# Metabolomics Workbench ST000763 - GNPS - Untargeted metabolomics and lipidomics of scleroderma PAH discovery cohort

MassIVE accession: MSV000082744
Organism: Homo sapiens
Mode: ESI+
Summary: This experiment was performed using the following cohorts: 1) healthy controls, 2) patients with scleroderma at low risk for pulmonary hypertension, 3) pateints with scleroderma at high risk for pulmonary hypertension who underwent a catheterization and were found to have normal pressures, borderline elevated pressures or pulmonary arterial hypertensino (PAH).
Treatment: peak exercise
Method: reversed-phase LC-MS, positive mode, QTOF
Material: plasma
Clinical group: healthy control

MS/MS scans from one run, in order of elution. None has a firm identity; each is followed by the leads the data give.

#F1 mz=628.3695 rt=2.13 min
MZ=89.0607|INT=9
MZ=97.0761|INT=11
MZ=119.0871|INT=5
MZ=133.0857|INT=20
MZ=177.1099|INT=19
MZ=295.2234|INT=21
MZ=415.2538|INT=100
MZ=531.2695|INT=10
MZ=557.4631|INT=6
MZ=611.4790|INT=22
Fragments with one fitting formula: 97.0761 C5H9N2+, 89.0607 C4H9O2+. No confident formula. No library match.

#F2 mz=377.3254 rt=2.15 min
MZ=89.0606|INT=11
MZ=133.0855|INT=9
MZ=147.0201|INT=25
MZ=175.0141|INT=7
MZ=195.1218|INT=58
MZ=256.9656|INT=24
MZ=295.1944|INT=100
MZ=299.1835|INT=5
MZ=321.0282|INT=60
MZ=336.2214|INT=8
Ion formula probably C21H45O5+.

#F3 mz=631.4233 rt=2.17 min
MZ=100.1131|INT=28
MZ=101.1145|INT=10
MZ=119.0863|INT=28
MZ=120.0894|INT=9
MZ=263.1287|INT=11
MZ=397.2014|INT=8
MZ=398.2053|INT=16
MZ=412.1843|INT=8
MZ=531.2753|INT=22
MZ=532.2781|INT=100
Fragments with one fitting formula: 119.0863 C9H11+, 100.1131 C6H14N+. No confident formula. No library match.

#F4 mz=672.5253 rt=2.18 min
MZ=133.0864|INT=5 = C6H13O3+
MZ=177.1126|INT=3 = C8H17O4+
MZ=295.1948|INT=5 = C20H25NO+•
MZ=296.1983|INT=3 = C17H28O4+•
MZ=459.2808|INT=24 = C20H43O11+
MZ=489.3544|INT=7
MZ=552.4383|INT=8 = C33H60O6+•
MZ=613.3466|INT=9
MZ=655.4980|INT=2 = C34H71O11+
MZ=672.5251|INT=100 = C34H74NO11+ precursor
Likely formula C34H70O11 ([M+NH4]+, ion C34H74NO11+). Class: Organooxygen compounds. (p = 0.86).
Structure candidates for C34H70O11 [M+NH4]+, most likely first: CCCCCCCCCCCCCCOCCOCCOCCOCCOCCOCCOCCOCCOCCOCCO, p=0.35; CCCCCCCCCCCCC(C)OCCOCCOCCOCCOCCOCCOCCOCCOCCOCCO (in silico), p=0.05; something else, p=0.60

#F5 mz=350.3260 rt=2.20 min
MZ=89.0610|INT=25
MZ=133.0855|INT=9
MZ=151.0969|INT=100 = C6H15O4+
MZ=333.3013|INT=36 = C19H41O4+
MZ=350.3262|INT=40 = C19H44NO4+ precursor
[M+NH4]+ of C19H40O4; a weak lead is 2-[2-(2-tridecoxyethoxy)ethoxy]ethanol, CCCCCCCCCCCCCOCCOCCOCCO or something close to it. Class: Organooxygen compounds. (p = 0.51).
Structure candidates for C19H40O4 [M+NH4]+, most likely first: 2-[2-(2-tridecoxyethoxy)ethoxy]ethanol, CCCCCCCCCCCCCOCCOCCOCCO, p=0.51; something else, p=0.49

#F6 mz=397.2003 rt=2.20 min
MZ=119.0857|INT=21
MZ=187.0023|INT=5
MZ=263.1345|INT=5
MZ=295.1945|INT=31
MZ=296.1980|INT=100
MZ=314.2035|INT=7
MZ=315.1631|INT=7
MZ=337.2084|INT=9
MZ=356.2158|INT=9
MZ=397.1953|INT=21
Ion formula probably C24H29O5+. This scan alone may not settle the call. Much of the strong signal is not assigned to this ion.

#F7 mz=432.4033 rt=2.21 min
MZ=83.0862|INT=3 = C6H11+
MZ=100.1133|INT=47 = C6H14N+
MZ=119.0862|INT=12 = C9H11+
MZ=135.0808|INT=5 = C9H11O+
MZ=281.1392|INT=3
MZ=295.1155|INT=1
MZ=295.1960|INT=2
MZ=415.2109|INT=22
MZ=415.2687|INT=1
MZ=432.4047|INT=100 = C25H54NO4+ precursor
Ion formula probably C25H54NO4+. (p = 0.58)

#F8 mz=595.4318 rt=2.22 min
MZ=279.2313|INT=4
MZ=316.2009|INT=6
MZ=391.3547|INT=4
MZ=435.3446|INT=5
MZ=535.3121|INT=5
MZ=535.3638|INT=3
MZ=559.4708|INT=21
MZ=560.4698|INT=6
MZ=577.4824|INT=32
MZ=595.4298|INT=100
Ion formula probably C36H60NaO5+. This ion alone may not settle the call.

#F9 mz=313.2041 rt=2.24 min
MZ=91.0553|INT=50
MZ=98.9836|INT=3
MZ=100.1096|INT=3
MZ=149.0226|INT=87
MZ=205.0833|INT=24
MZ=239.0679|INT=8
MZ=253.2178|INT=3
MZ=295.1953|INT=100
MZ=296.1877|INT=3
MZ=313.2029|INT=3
Mass differences fit H2O to 295.1953. Fragments with one fitting formula: 91.0553 C7H7+. Often a marker: 91.0553 (benzyl or tropylium); isomers are possible. No confident formula. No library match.

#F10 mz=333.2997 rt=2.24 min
MZ=59.0624|INT=8
MZ=84.0824|INT=8
MZ=89.0592|INT=36
MZ=98.9886|INT=11
MZ=100.1152|INT=9
MZ=133.0650|INT=7
MZ=143.1577|INT=10
MZ=151.0955|INT=100 = C6H15O4+
MZ=208.0325|INT=9
MZ=212.9232|INT=12
Likely formula C19H40O4 ([M+H]+, ion C19H41O4+). Class: Organooxygen compounds. This scan alone may not settle the call. (p = 0.91).
Structure candidates for C19H40O4 [M+H]+, most likely first: 2-[2-(2-tridecoxyethoxy)ethoxy]ethanol, CCCCCCCCCCCCCOCCOCCOCCO, p=0.43; 2-[2-[2-(11-methyldodecoxy)ethoxy]ethoxy]ethanol, CC(C)CCCCCCCCCCOCCOCCOCCO, p=0.03; 2-[2-(2-tridecan-2-yloxyethoxy)ethoxy]ethanol, CCCCCCCCCCCC(C)OCCOCCOCCO, p=0.03; something else, p=0.51

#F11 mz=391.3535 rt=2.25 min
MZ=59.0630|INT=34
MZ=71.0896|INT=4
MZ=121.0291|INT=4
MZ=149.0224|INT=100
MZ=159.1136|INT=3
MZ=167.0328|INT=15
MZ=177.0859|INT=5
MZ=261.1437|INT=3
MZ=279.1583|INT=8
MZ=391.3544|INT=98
Composition C21H47N2O4+; not identified further. This ion alone may not settle the call.

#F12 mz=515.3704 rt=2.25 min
MZ=100.1146|INT=13
MZ=101.1148|INT=4
MZ=119.0849|INT=5 = C9H11+
MZ=247.1659|INT=17 = C14H24NaO2+
MZ=265.1758|INT=23 = C14H26NaO3+
MZ=273.1818|INT=16 = C16H26NaO2+
MZ=291.1963|INT=8 = C18H27O3+
MZ=411.1767|INT=4
MZ=416.2156|INT=9
MZ=515.3669|INT=100 = C30H52NaO5+ precursor
Ion formula probably C30H52NaO5+. (p = 0.70)

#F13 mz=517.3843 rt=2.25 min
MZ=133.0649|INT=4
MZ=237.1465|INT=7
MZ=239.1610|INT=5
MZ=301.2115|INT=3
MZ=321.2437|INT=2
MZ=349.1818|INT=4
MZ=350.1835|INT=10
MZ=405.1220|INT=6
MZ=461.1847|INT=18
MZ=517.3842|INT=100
Ion formula probably C30H54NaO5+.

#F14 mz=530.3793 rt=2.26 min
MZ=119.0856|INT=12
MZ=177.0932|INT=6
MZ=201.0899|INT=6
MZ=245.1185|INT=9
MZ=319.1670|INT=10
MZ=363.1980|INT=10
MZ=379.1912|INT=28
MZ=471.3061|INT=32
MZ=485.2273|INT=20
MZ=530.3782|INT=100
Mass differences fit C3H9N to 471.3061. Fragments with one fitting formula: 119.0856 C9H11+. No confident formula. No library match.

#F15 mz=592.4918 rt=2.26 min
MZ=100.1132|INT=12
MZ=279.2326|INT=18 = C18H31O2+
MZ=295.1947|INT=9
MZ=389.3372|INT=11
MZ=403.3568|INT=7 = C27H47O2+
MZ=461.3597|INT=11 = C29H49O4+
MZ=539.4451|INT=14 = C36H59O3+
MZ=551.4349|INT=9
MZ=557.4551|INT=100 = C36H61O4+
MZ=575.4662|INT=58 = C36H63O5+
Likely formula C36H62O5 ([M+NH4]+, ion C36H66NO5+). (p = 0.89)

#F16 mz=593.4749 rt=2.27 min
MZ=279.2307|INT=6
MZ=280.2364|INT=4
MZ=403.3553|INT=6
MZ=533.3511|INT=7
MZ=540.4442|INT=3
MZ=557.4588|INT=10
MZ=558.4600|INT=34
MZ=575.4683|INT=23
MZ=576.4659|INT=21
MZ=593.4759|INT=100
Ion formula probably C36H65O6+. This scan alone may not settle the call.

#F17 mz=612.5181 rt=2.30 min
MZ=279.2314|INT=13 = C18H31O2+
MZ=375.3622|INT=5 = C26H47O+
MZ=391.3562|INT=16 = C26H47O2+
MZ=405.3731|INT=14 = C27H49O2+
MZ=435.3456|INT=20
MZ=541.4595|INT=5 = C36H61O3+
MZ=559.4710|INT=56 = C36H63O4+
MZ=577.4818|INT=100 = C36H65O5+
MZ=595.4920|INT=67 = C36H67O6+
MZ=612.5151|INT=28 = C36H70NO6+ precursor
Likely formula C36H66O6 ([M+NH4]+, ion C36H70NO6+). (p = 0.86)

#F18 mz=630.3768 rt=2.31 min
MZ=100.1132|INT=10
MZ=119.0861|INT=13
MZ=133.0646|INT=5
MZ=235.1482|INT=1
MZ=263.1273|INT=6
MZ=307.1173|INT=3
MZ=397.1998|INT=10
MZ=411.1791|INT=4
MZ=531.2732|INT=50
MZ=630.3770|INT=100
Fragments with one fitting formula: 119.0861 C9H11+, 100.1132 C6H14N+. Formula candidates: C39H52NO6+ (94% of fragment height). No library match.

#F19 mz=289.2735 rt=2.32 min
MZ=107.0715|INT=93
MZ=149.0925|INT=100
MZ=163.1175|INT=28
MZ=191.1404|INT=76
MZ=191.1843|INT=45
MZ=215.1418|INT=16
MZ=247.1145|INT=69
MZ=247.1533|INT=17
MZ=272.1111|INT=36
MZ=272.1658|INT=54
Ion formula probably C17H37O3+. This scan alone may not settle the call.

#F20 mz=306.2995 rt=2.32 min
MZ=88.1116|INT=5
MZ=89.0614|INT=32
MZ=107.0705|INT=100 = C4H11O3+
MZ=171.1380|INT=2
MZ=219.1724|INT=6
MZ=264.1449|INT=5
MZ=271.1504|INT=3
MZ=289.2732|INT=84 = C17H37O3+
MZ=306.3006|INT=40 = C17H40NO3+ precursor
Ion formula probably C17H40NO3+. This ion alone may not settle the call. (p = 0.72)

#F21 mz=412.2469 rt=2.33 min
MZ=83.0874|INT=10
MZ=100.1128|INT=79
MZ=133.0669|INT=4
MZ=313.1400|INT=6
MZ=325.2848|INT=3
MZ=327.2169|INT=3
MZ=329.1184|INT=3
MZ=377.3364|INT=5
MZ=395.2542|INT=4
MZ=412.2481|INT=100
Fragments with one fitting formula: 100.1128 C6H14N+. Formula candidates: C18H39NO7P+ (49% of fragment height). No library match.

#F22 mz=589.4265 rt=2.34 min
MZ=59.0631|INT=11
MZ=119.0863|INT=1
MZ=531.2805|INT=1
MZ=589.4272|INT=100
Composition C30H62NaO9+; not identified further. This ion alone may not settle the call.

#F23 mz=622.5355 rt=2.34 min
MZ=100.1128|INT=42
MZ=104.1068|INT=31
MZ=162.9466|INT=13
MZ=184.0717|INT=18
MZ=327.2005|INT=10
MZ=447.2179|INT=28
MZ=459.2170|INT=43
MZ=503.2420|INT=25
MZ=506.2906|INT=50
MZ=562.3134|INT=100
Fragments with one fitting formula: 104.1068 C5H14NO+, 100.1128 C6H14N+. Often a marker: 104.1068 (choline); isomers are possible. No confident formula. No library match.

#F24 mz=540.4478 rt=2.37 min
MZ=89.0612|INT=8
MZ=133.0863|INT=16
MZ=177.1121|INT=8
MZ=221.1384|INT=2
MZ=239.1494|INT=2
MZ=283.1760|INT=3 = C12H27O7+
MZ=327.2011|INT=60 = C14H31O8+
MZ=505.4269|INT=2
MZ=523.4215|INT=13 = C28H59O8+
MZ=540.4464|INT=100 = C28H62NO8+ precursor
Likely formula C28H58O8 ([M+NH4]+, ion C28H62NO8+). (p = 0.87).
Structure candidates for C28H58O8 [M+NH4]+, most likely first: CCCCCCCCCCCCCCOCCOCCOCCOCCOCCOCCOCCO, p=0.26; CCCCCCCCCCCCC(C)OCCOCCOCCOCCOCCOCCOCCO (in silico), p=0.06; something else, p=0.68

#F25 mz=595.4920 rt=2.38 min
MZ=279.2305|INT=11 = C18H31O2+
MZ=316.2001|INT=9
MZ=391.3556|INT=19 = C26H47O2+
MZ=405.3728|INT=11 = C27H49O2+
MZ=435.3452|INT=21 = C27H47O4+
MZ=559.4707|INT=47 = C36H63O4+
MZ=560.4745|INT=27
MZ=577.4786|INT=100 = C36H65O5+
MZ=578.4823|INT=13
MZ=595.4904|INT=77 = C36H67O6+ precursor
Likely formula C36H66O6 ([M+H]+, ion C36H67O6+). (p = 0.87)

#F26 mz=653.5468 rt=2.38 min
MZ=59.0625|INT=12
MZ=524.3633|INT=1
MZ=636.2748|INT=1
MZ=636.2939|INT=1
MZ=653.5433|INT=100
Ion formula probably C38H73N2O6+. This ion alone may not settle the call.

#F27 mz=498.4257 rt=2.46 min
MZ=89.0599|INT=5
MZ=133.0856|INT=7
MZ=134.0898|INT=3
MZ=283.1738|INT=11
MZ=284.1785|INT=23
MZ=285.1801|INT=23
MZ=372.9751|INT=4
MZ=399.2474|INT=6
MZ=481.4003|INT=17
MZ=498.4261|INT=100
Ion formula probably C26H58NO7+. The selected precursor is its M+2 isotope peak.

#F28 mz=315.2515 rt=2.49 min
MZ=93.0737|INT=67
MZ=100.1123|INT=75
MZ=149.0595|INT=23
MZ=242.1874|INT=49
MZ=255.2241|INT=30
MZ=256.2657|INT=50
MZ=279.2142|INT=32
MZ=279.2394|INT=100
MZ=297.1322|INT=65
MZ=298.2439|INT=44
Fragments with one fitting formula: 100.1123 C6H14N+. No confident formula. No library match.

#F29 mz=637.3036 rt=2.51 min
MZ=337.0238|INT=7
MZ=393.0858|INT=7 = C15H23O8P2+
MZ=469.1157|INT=5 = C21H27O8P2+
MZ=525.1797|INT=23 = C25H35O8P2+
MZ=581.2415|INT=69 = C29H43O8P2+
MZ=637.3034|INT=100 = C33H51O8P2+ precursor
Ion formula probably C33H51O8P2+. This ion alone may not settle the call. (p = 0.76)

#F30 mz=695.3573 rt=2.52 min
MZ=59.0635|INT=15
MZ=100.1126|INT=1 = C6H14N+
MZ=525.1813|INT=1 = C25H35O8P2+
MZ=580.5363|INT=1
MZ=581.2401|INT=6 = C29H43O8P2+
MZ=637.3027|INT=15 = C33H51O8P2+
MZ=638.3074|INT=1
MZ=654.3307|INT=4 = C33H54NO8P2+
MZ=693.1302|INT=1
MZ=695.3560|INT=100 = C35H57N2O8P2+ precursor
Ion formula probably C35H57N2O8P2+. This ion alone may not settle the call. (p = 0.76)
